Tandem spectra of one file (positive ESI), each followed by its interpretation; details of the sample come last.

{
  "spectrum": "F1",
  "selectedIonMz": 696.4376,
  "ms2": {"79.0568": 296, "81.0328": [294, "C5H5O+"], "83.0486": [235, "C5H7O+"], "84.0459": 326, "84.0832": 499, "86.0952": 240, "89.0615": 1000, "91.0560": [276, "C7H7+"], "110.0714": 251, "120.0819": 319}
}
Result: Best ion formula, uncertain: C30H66NO16+. The call may need more than this one scan. Estimated probability 0.58. It comes off at 145 s.

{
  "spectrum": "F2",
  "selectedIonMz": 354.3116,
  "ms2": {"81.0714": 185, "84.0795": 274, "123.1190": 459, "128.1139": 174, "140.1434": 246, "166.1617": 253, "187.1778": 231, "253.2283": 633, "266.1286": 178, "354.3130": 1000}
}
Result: Not annotated. It comes off at 146 s.

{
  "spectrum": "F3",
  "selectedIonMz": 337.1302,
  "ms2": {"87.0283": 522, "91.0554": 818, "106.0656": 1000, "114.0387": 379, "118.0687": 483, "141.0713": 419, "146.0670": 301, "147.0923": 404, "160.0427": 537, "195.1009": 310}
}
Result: Not annotated. It comes off at 147 s.

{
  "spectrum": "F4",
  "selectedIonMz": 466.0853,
  "ms2": {"92.0516": [531, "C3H10NS+"], "108.0459": [713, "C6H6NO+"], "126.0673": [204, "C5H8N3O+"], "154.0621": [1000, "C6H8N3O2+"], "155.0707": [531, "C8H11O3+"], "156.0123": [654, "C6H6NO2S+"], "156.0786": 791, "243.0886": 248, "310.0714": 322, "466.0846": [448, "C18H20N5O6S2+ (precursor)"]}
}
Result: [M+H]+ of C18H19N5O6S2; best candidate, uncertain: COc1cc(NS(=O)(=O)c2ccc(NS(=O)(=O)c3ccc(N)cc3)cc2)nc(OC)n1. Likely class: Benzene and substituted derivatives. Estimated probability 0.59. It comes off at 164 s.
Possible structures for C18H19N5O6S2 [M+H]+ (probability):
COc1cc(NS(=O)(=O)c2ccc(NS(=O)(=O)c3ccc(N)cc3)cc2)nc(OC)n1 0.59
COc1ncnc(NS(=O)(=O)c2ccc(NS(=O)(=O)c3ccc(N)cc3)cc2)c1OC 0.08
other 0.33

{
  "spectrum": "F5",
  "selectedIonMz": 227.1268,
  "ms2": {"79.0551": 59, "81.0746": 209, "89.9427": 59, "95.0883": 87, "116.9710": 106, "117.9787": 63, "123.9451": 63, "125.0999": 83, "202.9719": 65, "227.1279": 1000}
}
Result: Best ion formula, uncertain: C10H20NaO4+. This ion alone may not settle the call. It comes off at 171 s.

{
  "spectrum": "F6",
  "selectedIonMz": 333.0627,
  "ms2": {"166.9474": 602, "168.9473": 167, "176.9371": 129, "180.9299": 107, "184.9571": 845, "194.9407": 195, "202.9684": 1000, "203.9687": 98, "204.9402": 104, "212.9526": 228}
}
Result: The ion is C12H14N4NaO4S+. This ion alone may not settle the call. Some main peaks are unassigned, so the spectrum may be mixed. It comes off at 182 s.

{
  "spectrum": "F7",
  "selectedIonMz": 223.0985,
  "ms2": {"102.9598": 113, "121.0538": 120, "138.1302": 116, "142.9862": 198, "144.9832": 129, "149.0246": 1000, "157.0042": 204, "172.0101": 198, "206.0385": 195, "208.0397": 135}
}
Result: The ion is C12H15O4+. A better scan would help confirm this. Some main peaks are unassigned, so the spectrum may be mixed. It comes off at 184 s.

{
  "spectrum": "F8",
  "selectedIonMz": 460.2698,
  "ms2": {"91.0547": [106, "C7H7+"], "105.0731": 72, "107.0862": [515, "C8H11+"], "111.0453": [56, "C6H7O2+"], "117.0696": [56, "C9H9+"], "119.0872": [1000, "C9H11+"], "120.0911": 179, "133.0632": 54, "135.0811": [249, "C9H11O+"], "415.2157": [125, "C24H31O6+ (C2H7N lost)"]}
}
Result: Best ion formula, uncertain: C26H38NO6+. A better scan would help confirm this. Estimated probability 0.78. It comes off at 193 s.

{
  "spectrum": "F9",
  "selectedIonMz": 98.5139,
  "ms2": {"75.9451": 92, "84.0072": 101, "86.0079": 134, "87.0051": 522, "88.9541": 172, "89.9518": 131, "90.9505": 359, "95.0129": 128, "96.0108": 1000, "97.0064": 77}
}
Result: Unassigned. It comes off at 391 s.

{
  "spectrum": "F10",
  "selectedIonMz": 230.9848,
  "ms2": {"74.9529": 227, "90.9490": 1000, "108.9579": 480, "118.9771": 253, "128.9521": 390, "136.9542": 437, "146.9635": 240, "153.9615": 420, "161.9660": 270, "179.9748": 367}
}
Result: Likely inorganic or metal-containing ion. A better scan would help confirm this. Estimated probability 0.78. It comes off at 407 s.

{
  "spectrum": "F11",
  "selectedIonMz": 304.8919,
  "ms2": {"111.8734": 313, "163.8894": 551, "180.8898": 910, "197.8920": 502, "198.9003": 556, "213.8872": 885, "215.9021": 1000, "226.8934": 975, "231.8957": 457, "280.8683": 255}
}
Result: Not annotated. It comes off at 411 s.

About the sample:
Mass spectrometer: maXis
Study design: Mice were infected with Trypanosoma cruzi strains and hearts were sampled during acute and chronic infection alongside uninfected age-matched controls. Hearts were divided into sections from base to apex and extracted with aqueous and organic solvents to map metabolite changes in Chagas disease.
Sample metadata: run type: blank
Study: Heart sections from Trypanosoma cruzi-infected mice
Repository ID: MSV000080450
